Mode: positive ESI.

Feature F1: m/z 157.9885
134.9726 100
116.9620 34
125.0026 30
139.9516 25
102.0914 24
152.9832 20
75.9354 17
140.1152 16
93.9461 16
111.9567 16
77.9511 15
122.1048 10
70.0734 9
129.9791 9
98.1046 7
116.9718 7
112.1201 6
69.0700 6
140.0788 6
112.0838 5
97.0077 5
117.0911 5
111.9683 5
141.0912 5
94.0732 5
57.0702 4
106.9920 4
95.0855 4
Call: Reads as inorganic or metal-containing ion. This scan alone may not settle the call. Estimated probability 0.78. Observed at 35.1 min.

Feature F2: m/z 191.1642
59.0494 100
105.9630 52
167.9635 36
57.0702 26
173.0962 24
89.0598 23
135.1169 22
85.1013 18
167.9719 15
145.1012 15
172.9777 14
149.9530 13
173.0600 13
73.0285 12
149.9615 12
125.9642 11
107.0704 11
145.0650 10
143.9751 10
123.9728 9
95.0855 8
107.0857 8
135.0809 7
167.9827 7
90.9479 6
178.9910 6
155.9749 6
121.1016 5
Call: Best ion formula, uncertain: C10H23O3+. Observed at 35.1 min.

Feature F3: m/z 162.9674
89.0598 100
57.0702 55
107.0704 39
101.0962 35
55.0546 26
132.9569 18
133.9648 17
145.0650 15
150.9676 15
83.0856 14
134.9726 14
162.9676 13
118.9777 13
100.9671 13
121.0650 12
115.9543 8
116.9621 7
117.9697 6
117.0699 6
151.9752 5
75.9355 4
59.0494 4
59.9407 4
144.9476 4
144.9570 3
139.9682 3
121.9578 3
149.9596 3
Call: Mass differences fit CO to 134.9726, CH2O to 132.9569, CO2 to 118.9777. Observed at 35.1 min.

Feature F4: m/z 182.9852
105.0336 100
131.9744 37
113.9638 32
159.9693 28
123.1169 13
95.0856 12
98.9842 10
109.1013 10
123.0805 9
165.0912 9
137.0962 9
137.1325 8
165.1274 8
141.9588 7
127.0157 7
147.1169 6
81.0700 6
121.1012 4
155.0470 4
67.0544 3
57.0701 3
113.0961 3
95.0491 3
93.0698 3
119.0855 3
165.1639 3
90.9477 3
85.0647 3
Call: Reads as iron adduct ion (FeC5H7N2O2+). This scan alone may not settle the call. Estimated probability 0.69. Observed at 35.1 min.

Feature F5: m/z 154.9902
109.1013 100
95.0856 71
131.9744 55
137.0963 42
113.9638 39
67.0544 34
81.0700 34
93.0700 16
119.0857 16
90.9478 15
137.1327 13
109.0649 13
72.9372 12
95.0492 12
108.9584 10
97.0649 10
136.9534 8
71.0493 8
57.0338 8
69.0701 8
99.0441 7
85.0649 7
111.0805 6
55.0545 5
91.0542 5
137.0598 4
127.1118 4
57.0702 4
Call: Reads as iron adduct ion (FeC4H7N2O+). This scan alone may not settle the call. Estimated probability 0.93. Observed at 35.2 min.

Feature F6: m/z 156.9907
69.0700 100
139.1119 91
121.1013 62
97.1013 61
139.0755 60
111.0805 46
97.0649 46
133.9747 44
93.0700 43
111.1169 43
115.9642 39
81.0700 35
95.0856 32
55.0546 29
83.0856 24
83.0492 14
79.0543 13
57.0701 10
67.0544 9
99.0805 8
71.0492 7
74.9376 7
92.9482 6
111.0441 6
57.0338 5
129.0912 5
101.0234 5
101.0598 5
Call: Unassigned. Observed at 35.1 min.

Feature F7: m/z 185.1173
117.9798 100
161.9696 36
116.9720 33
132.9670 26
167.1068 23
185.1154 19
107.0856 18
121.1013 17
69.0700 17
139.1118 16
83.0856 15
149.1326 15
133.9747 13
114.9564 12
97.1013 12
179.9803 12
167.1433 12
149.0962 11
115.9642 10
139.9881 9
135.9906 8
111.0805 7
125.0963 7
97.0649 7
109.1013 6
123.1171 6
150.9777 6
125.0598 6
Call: Ion C10H17O3+, likely [M+H]+ of C10H16O3; structure open. Some main peaks are unassigned, so the spectrum may be mixed. Observed at 35.2 min.

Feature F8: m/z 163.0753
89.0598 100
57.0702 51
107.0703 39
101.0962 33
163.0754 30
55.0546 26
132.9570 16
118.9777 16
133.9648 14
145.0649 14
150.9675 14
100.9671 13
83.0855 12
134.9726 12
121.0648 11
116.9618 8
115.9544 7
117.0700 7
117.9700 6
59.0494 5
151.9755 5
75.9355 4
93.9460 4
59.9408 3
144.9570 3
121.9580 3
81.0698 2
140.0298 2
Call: Best ion formula, uncertain: C10H11O2+. This spectrum alone may not be enough to confirm it. Observed at 35.1 min.

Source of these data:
Source given for the study: environmental samples
Material: algae extract 45% in marine DOM
Extract: PPL solid-phase extraction
Method: laboratory 24
Data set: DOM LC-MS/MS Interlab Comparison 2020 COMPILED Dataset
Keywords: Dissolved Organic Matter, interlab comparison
